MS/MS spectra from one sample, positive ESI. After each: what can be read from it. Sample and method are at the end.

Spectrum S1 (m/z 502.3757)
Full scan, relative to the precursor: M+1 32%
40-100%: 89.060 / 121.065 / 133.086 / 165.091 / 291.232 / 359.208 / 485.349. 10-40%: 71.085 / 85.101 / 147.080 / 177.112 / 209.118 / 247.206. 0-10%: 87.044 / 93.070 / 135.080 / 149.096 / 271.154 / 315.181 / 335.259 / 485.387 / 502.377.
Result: [M+NH4]+ of C27H48O7; a weak lead is CCCCCCCCCc1ccc(OCCOCCOCCOCCOCCOCCO)cc1 or something close to it. Confidence 0.51. Eluted at 2.2 min. CE 35.
Chance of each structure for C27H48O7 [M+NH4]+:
  CCCCCCC(C)(C)c1ccc(OCCOCCOCCOCCOCCOCCO)cc1, p=0.21
  CCCCCCCCCc1ccc(OCCOCCOCCOCCOCCOCCO)cc1, p=0.14
  other, p=0.65
Peak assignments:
  71.085: C5H11+
  85.101: C6H13+
  87.044: C4H7O2+
  93.070: C7H9+
  121.065: C8H9O+
  135.080: C9H11O+
  147.080: C10H11O+
  149.096: C10H13O+
  165.091: C10H13O2+
  209.118: C12H17O3+
  247.206: C17H27O+
  271.154: C14H23O5+
  315.181: C16H27O6+
  359.208: C18H31O7+
  485.349: C27H49O7+
  502.377: precursor

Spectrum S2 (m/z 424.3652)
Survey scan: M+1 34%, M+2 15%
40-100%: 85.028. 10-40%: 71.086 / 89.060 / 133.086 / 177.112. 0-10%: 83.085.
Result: [M+NH4]+ of C22H46O6; a weak lead is Laureth-5, CCCCCCCCCCCCOCCOCCOCCOCCOCCO or something close to it. A better scan would help confirm this. Confidence 0.67. Eluted at 2.4 min. CE 35.
Chance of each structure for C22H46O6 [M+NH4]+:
  Laureth-5, CCCCCCCCCCCCOCCOCCOCCOCCOCCO, p=0.37
  CCCCCCCCCCC(C)OCCOCCOCCOCCOCCO, p=0.05
  CCCCCCCCC(C)CCOCCOCCOCCOCCOCCO, p=0.04
  other, p=0.54
Peak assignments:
  71.086: C5H11+
  83.085: C6H11+
  85.028: C4H5O2+

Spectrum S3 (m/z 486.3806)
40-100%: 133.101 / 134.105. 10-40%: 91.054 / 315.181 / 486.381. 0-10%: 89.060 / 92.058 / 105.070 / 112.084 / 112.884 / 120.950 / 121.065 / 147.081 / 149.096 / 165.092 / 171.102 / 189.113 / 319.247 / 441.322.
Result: Fragments with one fitting formula: 149.096 C10H13O+, 91.054 C7H7+, 89.060 C4H9O2+. The spectrum may be mixed. Eluted at 2.3 min. CE 35.

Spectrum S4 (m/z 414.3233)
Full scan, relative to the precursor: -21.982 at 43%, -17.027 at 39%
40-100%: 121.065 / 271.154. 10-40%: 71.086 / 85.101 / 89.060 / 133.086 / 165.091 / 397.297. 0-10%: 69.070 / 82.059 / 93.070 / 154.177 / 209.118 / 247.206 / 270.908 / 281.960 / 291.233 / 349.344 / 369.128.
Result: Likely formula C23H40O5 ([M+NH4]+, ion C23H44NO5+). Confidence 0.97. Eluted at 2.3 min. CE 35.
Chance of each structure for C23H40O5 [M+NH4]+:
  CCCCCCC(C)(C)c1ccc(OCCOCCOCCOCCO)cc1, p=0.30
  other, p=0.70
Peak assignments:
  71.086: C5H11+
  85.101: C6H13+
  93.070: C7H9+
  121.065: C8H9O+
  165.091: C10H13O2+
  209.118: C12H17O3+
  271.154: C14H23O5+
  397.297: C23H41O5+

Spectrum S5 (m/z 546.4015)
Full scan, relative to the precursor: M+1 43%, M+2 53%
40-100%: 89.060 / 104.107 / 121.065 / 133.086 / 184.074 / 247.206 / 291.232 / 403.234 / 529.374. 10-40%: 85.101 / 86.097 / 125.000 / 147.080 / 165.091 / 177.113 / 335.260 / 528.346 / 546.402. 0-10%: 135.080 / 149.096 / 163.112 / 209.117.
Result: Mass differences fit NH3 to 529.374. Fragments with one fitting formula: 163.112 C11H15O+, 149.096 C10H13O+, 135.080 C9H11O+, 121.065 C8H9O+, 104.107 C5H14NO+, 89.060 C4H9O2+, 86.097 C5H12N+, 85.101 C6H13+. Eluted at 2.3 min. CE 35.

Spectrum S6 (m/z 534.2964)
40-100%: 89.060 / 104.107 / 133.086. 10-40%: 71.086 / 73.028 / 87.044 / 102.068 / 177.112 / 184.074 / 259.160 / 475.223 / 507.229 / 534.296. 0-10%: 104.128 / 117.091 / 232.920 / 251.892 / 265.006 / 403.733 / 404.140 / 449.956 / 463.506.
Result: A weak lead: LPC 16:0, C24H50NO7P, [M+K]+. This ion alone may not settle the call. Confidence 0.67. The spectrum may be mixed. Eluted at 2.5 min. CE 35.
Peak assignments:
  71.086: C5H11+
  73.028: C3H5O2+
  87.044: C4H7O2+
  104.107: C5H14NO+
  117.091: C6H13O2+
  475.223: C21H41KO7P+
  534.296: precursor

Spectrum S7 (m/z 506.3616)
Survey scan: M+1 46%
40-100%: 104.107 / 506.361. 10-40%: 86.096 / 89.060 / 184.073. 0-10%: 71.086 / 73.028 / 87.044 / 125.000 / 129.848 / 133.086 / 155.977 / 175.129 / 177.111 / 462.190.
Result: Likely the lipid LPC O-18:2 (C26H52NO6P, [M+H]+). Confidence 0.75. Eluted at 2.4 min. CE 35.
Peak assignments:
  86.096: C5H12N+
  104.107: C5H14NO+
  125.000: C2H6O4P+
  184.073: C5H15NO4P+
  506.361: precursor

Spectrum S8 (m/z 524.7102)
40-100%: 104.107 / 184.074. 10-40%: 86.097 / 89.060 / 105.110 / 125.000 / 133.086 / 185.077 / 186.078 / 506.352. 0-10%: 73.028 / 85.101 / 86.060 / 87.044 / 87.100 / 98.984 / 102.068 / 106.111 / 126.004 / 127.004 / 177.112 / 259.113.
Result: Fragments with one fitting formula: 104.107 C5H14NO+, 89.060 C4H9O2+, 87.044 C4H7O2+, 86.097 C5H12N+, 73.028 C3H5O2+. The spectrum may be mixed. Eluted at 2.5 min. CE 35.

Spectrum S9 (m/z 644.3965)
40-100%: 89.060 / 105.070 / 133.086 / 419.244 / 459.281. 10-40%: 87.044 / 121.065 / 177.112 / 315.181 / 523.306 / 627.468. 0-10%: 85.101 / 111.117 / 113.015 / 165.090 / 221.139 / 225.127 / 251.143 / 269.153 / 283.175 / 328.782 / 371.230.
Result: Fragments with one fitting formula: 121.065 C8H9O+, 105.070 C8H9+, 89.060 C4H9O2+, 87.044 C4H7O2+, 85.101 C6H13+. The spectrum may be mixed. Eluted at 2.2 min. CE 35.

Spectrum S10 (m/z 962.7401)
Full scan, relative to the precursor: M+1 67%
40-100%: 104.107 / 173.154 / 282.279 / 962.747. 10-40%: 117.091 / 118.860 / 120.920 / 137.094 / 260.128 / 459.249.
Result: Fragments with one fitting formula: 173.154 C10H21O2+, 117.091 C6H13O2+, 104.107 C5H14NO+. Eluted at 2.4 min. CE 35.

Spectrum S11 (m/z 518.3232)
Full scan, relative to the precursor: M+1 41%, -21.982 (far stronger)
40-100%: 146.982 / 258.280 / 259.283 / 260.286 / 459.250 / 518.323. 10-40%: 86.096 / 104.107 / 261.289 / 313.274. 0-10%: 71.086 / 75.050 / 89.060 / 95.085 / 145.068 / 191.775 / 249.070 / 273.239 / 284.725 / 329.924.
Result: A weak lead: PC O-16:0, C24H50NO7P, [M+Na]+. Confidence 0.59. Eluted at 2.3 min. CE 35.
Peak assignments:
  71.086: C5H11+
  86.096: C5H12N+
  95.085: C7H11+
  104.107: C5H14NO+
  146.982: C2H5NaO4P+
  258.280: C16H36NO+
  313.274: C19H37O3+
  459.250: C21H41NaO7P+
  518.323: precursor

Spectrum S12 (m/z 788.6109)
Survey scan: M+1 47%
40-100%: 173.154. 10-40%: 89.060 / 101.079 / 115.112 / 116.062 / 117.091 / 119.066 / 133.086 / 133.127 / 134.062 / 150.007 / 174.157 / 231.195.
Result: Tentative composition C40H86NO13+. Confidence 0.52. Eluted at 2.3 min. CE 35.
Chance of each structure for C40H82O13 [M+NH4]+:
  CCCCCCCCCCCCCCCCOCCOCCOCCOCCOCCOCCOCCOCCOCCOCCOCCOCCO, p=0.22
  CCCCOCC(C)OCC(C)OCC(C)OCC(C)OCC(C)OCC(C)OCC(C)OCC(C)OCC(C)OCC(C)OCC(C)OCC(C)O, p=0.04
  other, p=0.74
Peak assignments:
  89.060: C4H9O2+
  115.112: C7H15O+
  116.062: C9H8+•
  117.091: C6H13O2+
  173.154: C10H21O2+
  231.195: C13H27O3+

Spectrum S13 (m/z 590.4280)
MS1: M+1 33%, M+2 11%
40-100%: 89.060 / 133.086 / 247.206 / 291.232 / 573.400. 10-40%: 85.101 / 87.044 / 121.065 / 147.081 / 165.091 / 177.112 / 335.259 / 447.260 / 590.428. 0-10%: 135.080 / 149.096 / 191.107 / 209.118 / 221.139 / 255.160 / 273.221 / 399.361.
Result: [M+NH4]+ of C31H56O9; a weak lead is CCCCCCCCCc1ccc(OCCOCCOCCOCCOCCOCCOCCOCCO)cc1 or something close to it. Class: Phenol ethers. Confidence 0.52. Eluted at 2.3 min. CE 35.
Chance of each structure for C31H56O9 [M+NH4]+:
  CCCCCCCCCc1ccc(OCCOCCOCCOCCOCCOCCOCCOCCO)cc1, p=0.42
  CCCCCCC(C)(C)c1ccc(OCCOCCOCCOCCOCCOCCOCCOCCO)cc1, p=0.07
  CCC(C)CCC(CC)c1ccc(OCCOCCOCCOCCOCCOCCOCCOCCO)cc1, p=0.03
  other, p=0.48
Peak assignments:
  85.101: C6H13+
  87.044: C4H7O2+
  121.065: C8H9O+
  135.080: C9H11O+
  147.081: C10H11O+
  149.096: C10H13O+
  165.091: C10H13O2+
  191.107: C12H15O2+
  209.118: C12H17O3+
  247.206: C17H27O+
  255.160: C14H23O4+
  273.221: C19H29O+
  291.232: C19H31O2+
  399.361: C28H47O+
  447.260: C22H39O9+
  573.400: C31H57O9+
  590.428: precursor

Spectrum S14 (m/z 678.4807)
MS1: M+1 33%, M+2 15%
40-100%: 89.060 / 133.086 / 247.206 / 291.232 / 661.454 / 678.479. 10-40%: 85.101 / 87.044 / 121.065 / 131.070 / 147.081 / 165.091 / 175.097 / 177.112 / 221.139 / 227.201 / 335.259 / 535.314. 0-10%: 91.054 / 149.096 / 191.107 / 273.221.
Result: [M+NH4]+ of C35H64O11; a weak lead is CCCCCCCCCc1ccc(OCCOCCOCCOCCOCCOCCOCCOCCOCCOCCO)cc1 or something close to it. Confidence 0.52. Eluted at 2.2 min. CE 35.
Chance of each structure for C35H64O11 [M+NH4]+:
  CCCCCCCCCc1ccc(OCCOCCOCCOCCOCCOCCOCCOCCOCCOCCO)cc1, p=0.18
  CCCCCCC(C)(C)c1ccc(OCCOCCOCCOCCOCCOCCOCCOCCOCCOCCO)cc1, p=0.14
  CC(C)CC(C)CC(C)c1ccc(OCCOCCOCCOCCOCCOCCOCCOCCOCCOCCO)cc1, p=0.06
  other, p=0.62
Peak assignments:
  85.101: C6H13+
  87.044: C4H7O2+
  89.060: C4H9O2+
  91.054: C7H7+
  121.065: C8H9O+
  131.070: C6H11O3+
  147.081: C10H11O+
  149.096: C10H13O+
  165.091: C10H13O2+
  175.097: C8H15O4+
  177.112: C8H17O4+
  191.107: C12H15O2+
  221.139: C10H21O5+
  227.201: C14H27O2+
  247.206: C17H27O+
  273.221: C19H29O+
  291.232: C19H31O2+
  335.259: C21H35O3+
  661.454: C35H65O11+
  678.479: precursor

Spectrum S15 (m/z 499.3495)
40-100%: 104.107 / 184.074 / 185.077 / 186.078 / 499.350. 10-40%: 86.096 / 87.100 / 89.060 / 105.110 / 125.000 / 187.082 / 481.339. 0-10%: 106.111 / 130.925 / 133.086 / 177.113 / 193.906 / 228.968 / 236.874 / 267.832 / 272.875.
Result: Mass differences fit H2O to 481.339. Fragments with one fitting formula: 104.107 C5H14NO+, 89.060 C4H9O2+, 86.096 C5H12N+. Eluted at 2.4 min. CE 35.

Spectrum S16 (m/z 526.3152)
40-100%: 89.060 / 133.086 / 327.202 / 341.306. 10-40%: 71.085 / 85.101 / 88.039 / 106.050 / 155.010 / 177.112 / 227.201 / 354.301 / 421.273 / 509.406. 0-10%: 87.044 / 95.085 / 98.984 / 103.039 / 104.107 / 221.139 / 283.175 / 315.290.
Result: A weak lead: LPS 18:0, C24H48NO9P, [M+H]+. Confidence 0.51. The spectrum may be mixed. Eluted at 2.4 min. CE 35.
Peak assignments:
  71.085: C5H11+
  85.101: C6H13+
  87.044: C4H7O2+
  88.039: C3H6NO2+
  89.060: C4H9O2+
  95.085: C7H11+
  98.984: H4O4P+
  103.039: C4H7O3+
  104.107: C5H14NO+
  106.050: C3H8NO3+
  155.010: C3H8O5P+
  177.112: C8H17O4+
  221.139: C10H21O5+
  227.201: C14H27O2+
  341.306: C21H41O3+
  354.301: C21H40NO3+
  421.273: C21H42O6P+

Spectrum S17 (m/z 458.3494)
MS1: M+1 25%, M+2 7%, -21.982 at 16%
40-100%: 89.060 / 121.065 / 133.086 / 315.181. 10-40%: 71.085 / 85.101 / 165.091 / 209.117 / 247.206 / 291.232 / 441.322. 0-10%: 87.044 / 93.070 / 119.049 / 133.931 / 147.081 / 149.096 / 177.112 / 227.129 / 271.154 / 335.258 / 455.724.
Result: [M+NH4]+ of C25H44O6; a weak lead is CCCCCCCCCc1ccc(OCCOCCOCCOCCOCCO)cc1 or something close to it. Class: Benzene and substituted derivatives. Confidence 0.51. Eluted at 2.3 min. CE 35.
Chance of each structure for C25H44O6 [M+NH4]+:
  CCCCCCC(C)(C)c1ccc(OCCOCCOCCOCCOCCO)cc1, p=0.28
  CCCCCCCCCc1ccc(OCCOCCOCCOCCOCCO)cc1, p=0.14
  other, p=0.58
Peak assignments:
  71.085: C5H11+
  85.101: C6H13+
  93.070: C7H9+
  121.065: C8H9O+
  147.081: C10H11O+
  149.096: C10H13O+
  165.091: C10H13O2+
  209.117: C12H17O3+
  247.206: C17H27O+
  315.181: C16H27O6+
  441.322: C25H45O6+

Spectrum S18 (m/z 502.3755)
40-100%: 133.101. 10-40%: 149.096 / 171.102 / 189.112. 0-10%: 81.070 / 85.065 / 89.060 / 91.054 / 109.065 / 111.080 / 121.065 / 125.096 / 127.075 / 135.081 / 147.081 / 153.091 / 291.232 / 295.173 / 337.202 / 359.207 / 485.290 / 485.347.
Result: Tentative composition C27H52NO7+. Confidence 0.59. The spectrum may be mixed. Eluted at 2.4 min. CE 35.
Chance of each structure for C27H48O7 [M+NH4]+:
  CCCCCCCCCc1ccc(OCCOCCOCCOCCOCCOCCO)cc1, p=0.41
  other, p=0.59
Peak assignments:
  85.065: C5H9O+
  91.054: C7H7+
  111.080: C7H11O+
  127.075: C7H11O2+
  147.081: C10H11O+
  149.096: C10H13O+
  153.091: C9H13O2+
  171.102: C9H15O3+
  189.112: C9H17O4+
  359.207: C18H31O7+
  485.347: C27H49O7+

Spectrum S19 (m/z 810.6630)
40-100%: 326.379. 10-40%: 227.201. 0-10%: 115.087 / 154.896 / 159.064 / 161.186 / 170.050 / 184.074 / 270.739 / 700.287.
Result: Tentative composition C51H88NO6+. Confidence 0.73. Eluted at 2.4 min. CE 35.
Peak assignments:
  227.201: C14H27O2+
  326.379: C22H48N+

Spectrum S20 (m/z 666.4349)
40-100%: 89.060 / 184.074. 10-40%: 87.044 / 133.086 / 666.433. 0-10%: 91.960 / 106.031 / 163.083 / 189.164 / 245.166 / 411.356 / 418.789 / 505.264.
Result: Tentative composition C33H65NO10P+. Confidence 0.77. Eluted at 2.3 min. CE 35.
Peak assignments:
  87.044: C4H7O2+
  89.060: C4H9O2+
  184.074: C5H15NO4P+
  189.164: C14H21+
  666.433: precursor

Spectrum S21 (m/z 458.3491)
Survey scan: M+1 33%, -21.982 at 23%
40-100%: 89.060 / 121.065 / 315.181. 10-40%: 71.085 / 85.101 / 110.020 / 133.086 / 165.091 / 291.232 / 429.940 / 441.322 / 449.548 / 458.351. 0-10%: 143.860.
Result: [M+NH4]+ of C25H44O6; a weak lead is CCCCCCCCCc1ccc(OCCOCCOCCOCCOCCO)cc1 or something close to it. Confidence 0.51. Eluted at 2.4 min. CE 35.
Chance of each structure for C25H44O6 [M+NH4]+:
  CCCCCCC(C)(C)c1ccc(OCCOCCOCCOCCOCCO)cc1, p=0.28
  CCCCCCCCCc1ccc(OCCOCCOCCOCCOCCO)cc1, p=0.14
  other, p=0.58
Peak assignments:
  71.085: C5H11+
  85.101: C6H13+
  121.065: C8H9O+
  165.091: C10H13O2+
  315.181: C16H27O6+
  441.322: C25H45O6+
  458.351: precursor

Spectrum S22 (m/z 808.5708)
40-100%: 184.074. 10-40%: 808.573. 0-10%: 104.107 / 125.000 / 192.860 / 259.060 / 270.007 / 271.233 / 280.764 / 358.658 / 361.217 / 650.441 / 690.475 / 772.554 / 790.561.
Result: Likely formula C42H82NO11P ([M+H]+, ion C42H83NO11P+). Confidence 0.76. Eluted at 2.5 min. CE 35.
Chance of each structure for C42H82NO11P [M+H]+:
  CCCCCCCCCCCCCCCC(=O)OCC(COP(=O)([O-])OCC[N+](C)(C)C)OC(=O)CCCCCCCC1OOC(CCCCCCCC)O1, p=0.44
  other, p=0.56
Peak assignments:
  125.000: C2H6O4P+
  184.074: C5H15NO4P+
  790.561: C42H81NO10P+
  808.573: precursor

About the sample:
Species: Homo sapiens
MS platform: Obitrap ID-X Tribrid
Run details: clinical group: deceased body donor; time: 2-10 days (fresh, pre-placement); method: reversed-phase C18, positive ESI, lipidomics; decomposition stage: Fresh; material: tibial bone
Project: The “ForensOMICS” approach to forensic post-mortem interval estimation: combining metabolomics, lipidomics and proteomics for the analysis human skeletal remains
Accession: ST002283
